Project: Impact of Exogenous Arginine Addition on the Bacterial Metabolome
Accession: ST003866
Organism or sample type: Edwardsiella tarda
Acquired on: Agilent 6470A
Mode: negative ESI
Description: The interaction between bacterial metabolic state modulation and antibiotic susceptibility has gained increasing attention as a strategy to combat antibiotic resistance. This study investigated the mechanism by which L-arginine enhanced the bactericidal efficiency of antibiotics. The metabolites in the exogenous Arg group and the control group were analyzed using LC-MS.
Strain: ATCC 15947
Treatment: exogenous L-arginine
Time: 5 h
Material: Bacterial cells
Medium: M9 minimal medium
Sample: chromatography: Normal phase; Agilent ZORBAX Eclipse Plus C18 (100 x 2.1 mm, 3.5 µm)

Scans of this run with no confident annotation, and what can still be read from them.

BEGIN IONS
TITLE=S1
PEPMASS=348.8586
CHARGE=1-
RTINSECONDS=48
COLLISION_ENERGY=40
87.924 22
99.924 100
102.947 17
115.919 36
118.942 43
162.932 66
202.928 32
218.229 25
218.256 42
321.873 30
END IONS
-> Likely inorganic or metal-containing ion.

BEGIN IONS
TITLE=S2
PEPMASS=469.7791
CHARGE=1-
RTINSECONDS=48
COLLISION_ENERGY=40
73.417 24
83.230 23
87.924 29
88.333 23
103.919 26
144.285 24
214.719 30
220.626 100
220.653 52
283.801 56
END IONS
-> Likely inorganic or metal-containing ion. A better scan would help confirm this.

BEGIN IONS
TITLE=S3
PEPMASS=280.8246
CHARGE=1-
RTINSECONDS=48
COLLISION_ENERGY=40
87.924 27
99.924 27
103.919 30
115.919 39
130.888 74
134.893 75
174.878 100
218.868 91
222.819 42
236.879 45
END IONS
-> Likely inorganic or metal-containing ion. The spectrum may be mixed.

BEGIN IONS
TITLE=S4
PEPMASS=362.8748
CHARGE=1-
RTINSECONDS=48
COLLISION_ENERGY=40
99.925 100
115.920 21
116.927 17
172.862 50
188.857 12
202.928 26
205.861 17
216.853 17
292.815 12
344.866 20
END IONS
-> Likely inorganic or metal-containing ion.

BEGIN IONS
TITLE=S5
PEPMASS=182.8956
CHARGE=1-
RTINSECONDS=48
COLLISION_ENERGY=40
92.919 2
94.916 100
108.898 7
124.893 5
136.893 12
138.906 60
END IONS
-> Likely inorganic or metal-containing ion.

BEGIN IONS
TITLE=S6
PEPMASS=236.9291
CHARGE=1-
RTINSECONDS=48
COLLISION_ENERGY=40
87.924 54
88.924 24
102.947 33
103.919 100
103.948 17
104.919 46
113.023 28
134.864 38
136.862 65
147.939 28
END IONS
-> Likely inorganic or metal-containing ion.

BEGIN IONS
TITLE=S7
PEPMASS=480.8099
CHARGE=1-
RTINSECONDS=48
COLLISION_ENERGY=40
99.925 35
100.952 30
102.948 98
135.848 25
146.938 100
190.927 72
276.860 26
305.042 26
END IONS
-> Likely inorganic or metal-containing ion. The spectrum may be mixed.

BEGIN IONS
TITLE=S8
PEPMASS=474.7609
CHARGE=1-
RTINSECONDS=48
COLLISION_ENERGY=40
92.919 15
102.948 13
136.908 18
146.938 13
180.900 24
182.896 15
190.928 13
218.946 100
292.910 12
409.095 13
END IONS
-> Likely inorganic or metal-containing ion. The spectrum may be mixed.
